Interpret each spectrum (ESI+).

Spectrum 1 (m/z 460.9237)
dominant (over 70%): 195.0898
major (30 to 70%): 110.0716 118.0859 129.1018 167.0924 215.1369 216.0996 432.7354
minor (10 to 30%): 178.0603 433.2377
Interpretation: Fragments with one fitting formula: 167.0924 C7H11N4O+, 118.0859 C5H12NO2+. RT = 3.0 min

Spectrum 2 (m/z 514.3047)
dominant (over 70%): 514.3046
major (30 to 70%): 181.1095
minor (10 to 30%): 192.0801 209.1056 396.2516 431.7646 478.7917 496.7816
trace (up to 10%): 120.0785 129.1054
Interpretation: Not annotated. RT = 3.0 min

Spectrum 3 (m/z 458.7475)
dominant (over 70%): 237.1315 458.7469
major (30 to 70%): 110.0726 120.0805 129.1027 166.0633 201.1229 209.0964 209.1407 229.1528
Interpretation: Fragments with one fitting formula: 129.1027 C6H13N2O+, 120.0805 C8H10N+. RT = 3.1 min

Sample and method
Sample origin: Homo sapiens
MS platform: maXis
Extract: ethyl acetate and methanol
Material: sputum
Method: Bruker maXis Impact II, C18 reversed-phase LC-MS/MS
Clinical group: cystic fibrosis
Dataset: Longitudinal CF Sputum Samples
Keywords: Cystic Fibrosis
MassIVE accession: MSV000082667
